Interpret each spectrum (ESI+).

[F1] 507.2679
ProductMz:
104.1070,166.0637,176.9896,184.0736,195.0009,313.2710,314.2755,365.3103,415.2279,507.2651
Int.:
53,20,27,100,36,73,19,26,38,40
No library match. Formula: undetermined. Fragments with one fitting formula: 104.1070 C5H14NO+. RT 9.0 min.

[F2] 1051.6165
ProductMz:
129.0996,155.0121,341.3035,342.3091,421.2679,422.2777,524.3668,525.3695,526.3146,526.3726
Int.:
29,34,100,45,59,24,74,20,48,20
Tentative composition C48H97N2O18P2+. This scan alone may not settle the call. RT 9.5 min.
Assigned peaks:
  341.3035 C21H41O3+

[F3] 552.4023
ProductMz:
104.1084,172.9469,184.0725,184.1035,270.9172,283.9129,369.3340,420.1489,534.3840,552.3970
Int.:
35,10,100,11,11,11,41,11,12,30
Likely the lipid LPC 20:0 (C28H58NO7P, [M+H]+). RT 10.2 min.
Assigned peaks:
  552.3970 precursor
  369.3340 C23H45O3+
  184.0725 C5H15NO4P+

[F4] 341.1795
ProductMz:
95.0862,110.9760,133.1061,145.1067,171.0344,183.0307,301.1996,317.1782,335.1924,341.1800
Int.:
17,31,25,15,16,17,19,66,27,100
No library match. Formula: undetermined. Fragments with one fitting formula: 145.1067 C5H13N4O+, 95.0862 C7H11+. RT 10.4 min.

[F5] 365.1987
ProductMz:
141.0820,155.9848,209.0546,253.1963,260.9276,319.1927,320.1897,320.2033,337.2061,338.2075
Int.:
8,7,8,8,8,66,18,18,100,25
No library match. Tentative formulas, best first: C18H29N4O2S+ (score 0.13, explains 63%). Losses from the precursor: CH2O2 to 319.1927. RT 11.1 min.

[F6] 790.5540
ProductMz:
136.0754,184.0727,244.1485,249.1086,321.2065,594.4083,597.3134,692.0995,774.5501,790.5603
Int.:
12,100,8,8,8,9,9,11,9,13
Tentatively the lipid PC 34:2;O2 (C42H81NO10P, [M]+). RT 11.2 min.
Assigned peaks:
  790.5603 precursor
  594.4083 C30H61NO8P+
  321.2065 C19H29O4+
  184.0727 C5H15NO4P+
  136.0754 C8H10NO+

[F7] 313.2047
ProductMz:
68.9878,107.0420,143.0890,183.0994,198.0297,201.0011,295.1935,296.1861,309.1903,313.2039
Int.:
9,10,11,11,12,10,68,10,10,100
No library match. Tentative formulas, best first: C16H30N2O2P+ (score 0.10, explains 26%). Losses from the precursor: H2O to 295.1935. RT 11.3 min.

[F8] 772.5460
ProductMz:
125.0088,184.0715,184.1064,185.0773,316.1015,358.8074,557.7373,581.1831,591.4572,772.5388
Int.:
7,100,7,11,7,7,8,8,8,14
Likely the lipid PC 34:3;O (C42H78NO9P, [M+H]+). RT 12.3 min.
Assigned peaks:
  772.5388 precursor
  591.4572 C36H63O6+
  184.0715 C5H15NO4P+
  125.0088 C2H5O6+

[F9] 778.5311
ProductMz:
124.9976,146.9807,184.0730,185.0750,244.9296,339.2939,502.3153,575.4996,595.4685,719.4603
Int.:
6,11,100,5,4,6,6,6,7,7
Ion C44H77NO8P+, likely [M+H]+ of C44H76NO8P; structure open. RT 13.2 min.
Assigned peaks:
  719.4603 C41H68O8P+ (C3H9N lost)
  575.4996 C37H67O4+
  184.0730 C5H15NO4P+

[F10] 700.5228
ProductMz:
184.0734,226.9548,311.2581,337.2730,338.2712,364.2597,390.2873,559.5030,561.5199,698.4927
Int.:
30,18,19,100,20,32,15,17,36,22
Tentative composition C39H75NO7P+. Class: Glycerophospholipids. RT 13.6 min.
Assigned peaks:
  561.5199 C37H69O3+
  559.5030 C37H67O3+
  337.2730 C21H37O3+
  311.2581 C19H35O3+
  184.0734 C5H15NO4P+

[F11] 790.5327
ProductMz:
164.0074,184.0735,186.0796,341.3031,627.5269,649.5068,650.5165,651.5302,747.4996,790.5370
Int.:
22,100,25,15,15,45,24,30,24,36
Tentative composition C43H78NNaO8P+. Class: Glycerophospholipids. RT 13.7 min.
Assigned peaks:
  790.5370 precursor
  650.5165 C42H68NO4+
  341.3031 C21H41O3+
  164.0074 C2H8NNaO4P+

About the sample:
Organism: Mus musculus
MS platform: maXis
Preparation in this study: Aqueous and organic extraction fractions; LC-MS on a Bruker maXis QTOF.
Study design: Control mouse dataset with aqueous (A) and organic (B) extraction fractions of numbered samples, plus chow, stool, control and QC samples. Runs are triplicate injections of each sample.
Sample metadata: extract: aqueous
Title: Mouse dataset
Tags: Mouse
